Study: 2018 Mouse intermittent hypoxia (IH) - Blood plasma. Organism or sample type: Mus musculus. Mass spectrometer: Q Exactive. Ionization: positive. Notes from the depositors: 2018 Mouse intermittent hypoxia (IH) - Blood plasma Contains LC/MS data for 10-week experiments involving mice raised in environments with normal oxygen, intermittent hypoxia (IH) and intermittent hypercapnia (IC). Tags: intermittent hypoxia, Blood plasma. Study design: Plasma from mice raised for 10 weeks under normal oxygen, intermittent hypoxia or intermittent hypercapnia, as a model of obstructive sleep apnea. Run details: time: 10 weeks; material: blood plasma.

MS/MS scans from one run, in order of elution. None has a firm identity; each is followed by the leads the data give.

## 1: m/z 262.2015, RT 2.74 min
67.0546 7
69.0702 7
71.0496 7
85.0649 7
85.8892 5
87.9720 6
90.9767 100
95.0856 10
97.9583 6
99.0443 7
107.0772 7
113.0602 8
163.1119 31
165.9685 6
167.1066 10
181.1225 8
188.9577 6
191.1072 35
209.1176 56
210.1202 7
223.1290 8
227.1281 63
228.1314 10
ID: Ion formula probably C13H28NO4+. This spectrum alone may not be enough to confirm it. Much of the strong signal is not assigned to this ion.

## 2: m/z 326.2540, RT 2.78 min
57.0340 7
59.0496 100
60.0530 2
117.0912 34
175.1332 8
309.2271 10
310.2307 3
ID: Likely PPG (5), CC(O)COC(C)COC(C)COC(C)COC(C)CO (C15H32O6, [M+NH4]+). Class: Organooxygen compounds. Confidence 0.71.
Annotated peaks: 309.2271: C15H33O6+ (loss of NH3); 175.1332: C9H19O3+; 117.0912: C6H13O2+; 59.0496: C3H7O+; 57.0340: C3H5O+
Chance of each structure for C15H32O6 [M+NH4]+: PPG (5), CC(O)COC(C)COC(C)COC(C)COC(C)CO 0.71; OCCCOCCCOCCCOCCCOCCCO 0.09; CC(O)COCC(C)OC(C)COCC(C)OC(C)CO 0.03; not listed 0.17

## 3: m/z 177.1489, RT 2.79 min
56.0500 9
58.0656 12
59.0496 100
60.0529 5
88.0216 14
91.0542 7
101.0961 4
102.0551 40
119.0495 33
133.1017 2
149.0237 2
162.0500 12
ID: Ion C9H21O3+, likely [M+H]+ of C9H20O3; structure open. Much of the strong signal is not assigned to this ion.

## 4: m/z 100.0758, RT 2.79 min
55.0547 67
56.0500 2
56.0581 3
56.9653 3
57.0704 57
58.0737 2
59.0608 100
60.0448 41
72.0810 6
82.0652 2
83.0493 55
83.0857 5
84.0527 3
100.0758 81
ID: Ion C5H10NO+, likely [M+H]+ of C5H9NO; structure open. Confidence 0.80.
Annotated peaks: 100.0758: precursor; 83.0493: C5H7O+ (loss of NH3); 72.0810: C4H10N+ (loss of CO); 60.0448: C2H6NO+ (loss of C3H4); 57.0704: C4H9+ (loss of HNCO); 55.0547: C4H7+ (loss of CH3NO)
Chance of each structure for C5H9NO [M+H]+: 2-methylbut-2-enamide, CC=C(C)C(N)=O 0.18; not listed 0.82

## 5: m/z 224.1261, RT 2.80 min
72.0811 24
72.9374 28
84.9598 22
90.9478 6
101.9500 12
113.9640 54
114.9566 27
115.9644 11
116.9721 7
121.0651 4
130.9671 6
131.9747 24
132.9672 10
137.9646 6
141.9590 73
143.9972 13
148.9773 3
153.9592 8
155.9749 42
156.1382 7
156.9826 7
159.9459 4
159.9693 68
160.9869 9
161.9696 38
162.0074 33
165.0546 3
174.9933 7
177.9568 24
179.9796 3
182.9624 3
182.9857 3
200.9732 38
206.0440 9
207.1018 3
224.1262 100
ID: Composition C10H19NNaO3+; not identified further. Another ion of the same compound would help confirm this. Much of the strong signal is not assigned to this ion.

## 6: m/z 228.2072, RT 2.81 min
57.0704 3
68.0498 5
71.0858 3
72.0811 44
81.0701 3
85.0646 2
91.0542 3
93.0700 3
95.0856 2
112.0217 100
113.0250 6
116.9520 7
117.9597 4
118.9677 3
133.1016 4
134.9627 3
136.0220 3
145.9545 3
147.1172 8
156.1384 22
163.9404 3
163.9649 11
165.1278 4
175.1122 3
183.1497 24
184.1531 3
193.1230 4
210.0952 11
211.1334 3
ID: Ion formula probably C12H26N3O+. This spectrum alone may not be enough to confirm it. Much of the strong signal is not assigned to this ion.

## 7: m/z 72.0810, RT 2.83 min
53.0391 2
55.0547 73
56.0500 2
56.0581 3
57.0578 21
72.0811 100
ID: Composition C4H10N+; not identified further. Confidence 1.00.
Annotated peaks: 72.0811: precursor; 55.0547: C4H7+ (loss of NH3)

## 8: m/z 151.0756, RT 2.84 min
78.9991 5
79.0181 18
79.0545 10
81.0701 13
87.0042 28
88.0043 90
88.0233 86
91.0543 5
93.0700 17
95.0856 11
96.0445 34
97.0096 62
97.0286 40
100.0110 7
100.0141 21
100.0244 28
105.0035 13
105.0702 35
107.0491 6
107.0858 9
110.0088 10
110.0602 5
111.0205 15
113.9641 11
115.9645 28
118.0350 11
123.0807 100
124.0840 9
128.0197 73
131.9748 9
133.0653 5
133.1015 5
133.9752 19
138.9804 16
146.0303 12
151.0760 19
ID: Ion formula probably C9H11O2+. Much of the strong signal is not assigned to this ion.

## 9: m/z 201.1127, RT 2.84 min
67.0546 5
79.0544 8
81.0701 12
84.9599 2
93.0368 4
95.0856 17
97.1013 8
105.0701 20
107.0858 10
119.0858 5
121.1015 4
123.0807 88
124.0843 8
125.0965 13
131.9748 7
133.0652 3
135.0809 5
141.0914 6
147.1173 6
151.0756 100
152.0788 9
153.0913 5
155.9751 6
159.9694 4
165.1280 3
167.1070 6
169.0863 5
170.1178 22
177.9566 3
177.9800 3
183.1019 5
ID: Ion C10H17O4+, likely [M+H]+ of C10H16O4; structure open. Confidence 0.89.
Annotated peaks: 183.1019: C10H15O3+ (loss of H2O); 169.0863: C9H13O3+ (loss of CH4O); 153.0913: C9H13O2+ (loss of CH4O2); 151.0756: C9H11O2+ (loss of CH6O2); 141.0914: C8H13O2+ (loss of C2H4O2); 135.0809: C9H11O+ (loss of CH6O3); 125.0965: C8H13O+ (loss of C2H4O3); 123.0807: C8H11O+ (loss of C2H6O3); 119.0858: C9H11+ (loss of CH6O4); 107.0858: C8H11+ (loss of C2H6O4); 105.0701: C8H9+ (loss of C2H8O4); 97.1013: C7H13+; 95.0856: C7H11+; 81.0701: C6H9+; 79.0544: C6H7+; 67.0546: C5H7+
Chance of each structure for C10H16O4 [M+H]+: COC(=O)C1C(CC=O)CC(O)C1C 0.13; COC(=O)C1CC2CCC1C(O)C2O 0.05; 2-(4-methoxycarbonylcyclohexyl)acetic acid, COC(=O)C1CCC(CC(=O)O)CC1 0.04; methyl 5-(5-oxooxolan-2-yl)pentanoate, COC(=O)CCCCC1CCC(=O)O1 0.03; not listed 0.75

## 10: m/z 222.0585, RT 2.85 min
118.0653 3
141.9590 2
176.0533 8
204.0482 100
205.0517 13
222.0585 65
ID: Ion C11H12NO2S+, likely [M+H]+ of C11H11NO2S; structure open. Confidence 0.88.
Annotated peaks: 222.0585: precursor; 204.0482: C11H10NOS+ (loss of H2O); 176.0533: C10H10NS+ (loss of CH2O2)

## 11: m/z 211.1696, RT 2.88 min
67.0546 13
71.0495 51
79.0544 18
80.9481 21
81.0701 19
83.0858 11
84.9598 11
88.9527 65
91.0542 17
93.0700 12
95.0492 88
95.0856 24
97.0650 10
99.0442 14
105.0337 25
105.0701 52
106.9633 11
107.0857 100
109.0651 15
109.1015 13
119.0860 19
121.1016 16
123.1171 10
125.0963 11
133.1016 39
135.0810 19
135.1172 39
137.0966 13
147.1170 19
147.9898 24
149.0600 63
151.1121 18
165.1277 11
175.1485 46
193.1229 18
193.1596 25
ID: Ion C13H23O2+, likely [M+H]+ of C13H22O2; structure open. Confidence 0.88.
Annotated peaks: 193.1596: C13H21O+ (loss of H2O); 175.1485: C13H19+ (loss of 2 H2O); 165.1277: C11H17O+ (loss of C2H6O); 151.1121: C10H15O+ (loss of C3H8O); 147.1170: C11H15+ (loss of C2H8O2); 137.0966: C9H13O+ (loss of C4H10O); 135.1172: C10H15+ (loss of C3H8O2); 133.1016: C10H13+ (loss of C3H10O2); 125.0963: C8H13O+ (loss of C5H10O); 123.1171: C9H15+ (loss of C4H8O2); 121.1016: C9H13+ (loss of C4H10O2); 109.1015: C8H13+; 109.0651: C7H9O+; 107.0857: C8H11+; 105.0701: C8H9+; 99.0442: C5H7O2+; 97.0650: C6H9O+; 95.0856: C7H11+; 95.0492: C6H7O+; 93.0700: C7H9+; 91.0542: C7H7+; 83.0858: C6H11+; 81.0701: C6H9+; 79.0544: C6H7+; 71.0495: C4H7O+; 67.0546: C5H7+

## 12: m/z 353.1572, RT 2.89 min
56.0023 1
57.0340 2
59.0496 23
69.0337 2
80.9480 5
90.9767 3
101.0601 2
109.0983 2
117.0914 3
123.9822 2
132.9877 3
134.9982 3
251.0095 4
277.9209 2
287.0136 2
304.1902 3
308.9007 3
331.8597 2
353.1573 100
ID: By mass alone: 117.0914 C6H13O2+, 101.0601 C5H9O2+, 69.0337 C4H5O+, 59.0496 C3H7O+, 57.0340 C3H5O+.

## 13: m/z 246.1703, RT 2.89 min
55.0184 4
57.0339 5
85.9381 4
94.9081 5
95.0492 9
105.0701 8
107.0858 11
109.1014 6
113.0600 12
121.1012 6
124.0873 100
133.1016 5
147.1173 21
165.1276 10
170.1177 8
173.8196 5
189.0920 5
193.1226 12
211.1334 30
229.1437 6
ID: Ion C12H24NO4+, likely [M+NH4]+ of C12H20O4; structure open.

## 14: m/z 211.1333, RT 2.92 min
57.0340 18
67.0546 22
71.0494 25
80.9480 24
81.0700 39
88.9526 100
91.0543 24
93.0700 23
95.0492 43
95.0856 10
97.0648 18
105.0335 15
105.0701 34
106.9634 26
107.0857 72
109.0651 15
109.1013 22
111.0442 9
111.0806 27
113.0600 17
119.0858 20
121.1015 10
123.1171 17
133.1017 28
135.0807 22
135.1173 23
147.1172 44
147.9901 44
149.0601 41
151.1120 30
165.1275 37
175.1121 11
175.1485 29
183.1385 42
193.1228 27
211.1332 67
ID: Ion C12H19O3+, likely [M+H]+ of C12H18O3; structure open. Confidence 0.85.
Annotated peaks: 211.1332: precursor; 193.1228: C12H17O2+ (loss of H2O); 183.1385: C11H19O2+ (loss of CO); 175.1121: C12H15O+ (loss of 2 H2O); 165.1275: C11H17O+ (loss of CH2O2); 151.1120: C10H15O+ (loss of C2H4O2); 149.0601: C9H9O2+ (loss of C3H10O); 147.1172: C11H15+ (loss of CH2O2 + H2O); 135.1173: C10H15+ (loss of C2H4O3); 135.0807: C9H11O+ (loss of C3H8O2); 133.1017: C10H13+ (loss of C2H6O3); 123.1171: C9H15+ (loss of C3H4O3); 121.1015: C9H13+ (loss of C3H6O3); 119.0858: C9H11+ (loss of C3H8O3); 113.0600: C6H9O2+ (loss of C6H10O); 111.0806: C7H11O+; 111.0442: C6H7O2+; 109.1013: C8H13+; 109.0651: C7H9O+; 107.0857: C8H11+; 105.0701: C8H9+; 105.0335: C7H5O+; 97.0648: C6H9O+; 95.0856: C7H11+; 95.0492: C6H7O+; 93.0700: C7H9+; 91.0543: C7H7+; 81.0700: C6H9+; 71.0494: C4H7O+; 67.0546: C5H7+; 57.0340: C3H5O+
Chance of each structure for C12H18O3 [M+H]+: Jasmonic acid, CCC=CCC1C(=O)CCC1CC(=O)O 0.20; not listed 0.80

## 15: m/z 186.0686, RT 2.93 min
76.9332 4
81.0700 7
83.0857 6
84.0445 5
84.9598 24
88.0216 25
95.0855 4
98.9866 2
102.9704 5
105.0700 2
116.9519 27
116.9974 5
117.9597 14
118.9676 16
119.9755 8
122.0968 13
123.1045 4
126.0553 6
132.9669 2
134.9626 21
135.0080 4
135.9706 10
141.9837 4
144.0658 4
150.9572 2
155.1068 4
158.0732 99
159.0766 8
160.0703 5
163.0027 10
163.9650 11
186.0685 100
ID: Neutral losses: CO to 158.0732. By mass alone: 122.0968 C8H12N+, 83.0857 C6H11+, 81.0700 C6H9+.
